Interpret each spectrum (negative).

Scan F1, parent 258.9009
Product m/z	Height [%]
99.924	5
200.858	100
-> Likely inorganic or metal-containing ion. A better scan would help confirm this. (p = 0.78). Retention time: 528 s. CE 21.5.

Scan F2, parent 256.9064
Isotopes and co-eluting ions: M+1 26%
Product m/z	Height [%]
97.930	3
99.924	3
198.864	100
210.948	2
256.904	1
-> Likely inorganic or metal-containing ion. A better scan would help confirm this. (p = 0.78). Retention time: 528 s. CE 21.5.

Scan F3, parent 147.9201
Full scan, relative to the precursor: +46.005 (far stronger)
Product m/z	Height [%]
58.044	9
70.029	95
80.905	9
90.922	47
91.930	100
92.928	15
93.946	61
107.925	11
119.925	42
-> Likely inorganic or metal-containing ion. (p = 0.80). Retention time: 528 s. CE 21.5.

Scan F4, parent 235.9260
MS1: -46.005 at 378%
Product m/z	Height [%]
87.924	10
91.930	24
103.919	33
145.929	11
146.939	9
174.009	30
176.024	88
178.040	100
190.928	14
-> Likely inorganic or metal-containing ion. (p = 0.80). Retention time: 528 s. CE 21.5.

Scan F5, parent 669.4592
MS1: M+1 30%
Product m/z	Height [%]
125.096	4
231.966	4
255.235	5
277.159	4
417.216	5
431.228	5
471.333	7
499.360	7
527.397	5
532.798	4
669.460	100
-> The ion is C37H65O10-. A better scan would help confirm this. Retention time: 528 s. CE 21.5.

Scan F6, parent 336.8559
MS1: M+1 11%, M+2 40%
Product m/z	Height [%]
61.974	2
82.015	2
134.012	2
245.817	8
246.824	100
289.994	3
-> Likely inorganic or metal-containing ion. A better scan would help confirm this. (p = 0.78). Retention time: 528 s. CE 21.5.

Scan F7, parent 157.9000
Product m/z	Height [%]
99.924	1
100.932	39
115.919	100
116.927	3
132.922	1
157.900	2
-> Likely inorganic or metal-containing ion. (p = 0.80). Retention time: 529 s. CE 21.5.

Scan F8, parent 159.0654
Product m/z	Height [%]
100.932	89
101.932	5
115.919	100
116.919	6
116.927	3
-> Likely inorganic or metal-containing ion. (p = 0.80) The spectrum may be mixed. Retention time: 529 s. CE 21.5.

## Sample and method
Organism or sample type: Solanum lycopersicum
MS platform: Thermo Q Exactive Plus Orbitrap
Preparation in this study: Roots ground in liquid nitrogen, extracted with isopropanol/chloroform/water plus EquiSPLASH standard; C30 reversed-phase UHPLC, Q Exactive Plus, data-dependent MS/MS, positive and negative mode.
This injection: material: roots; strain: Moneymaker; treatment: control (no waterlogging); extract: isopropanol/chloroform/methanol lipid extraction; method: C30 reversed phase, negative mode
Title: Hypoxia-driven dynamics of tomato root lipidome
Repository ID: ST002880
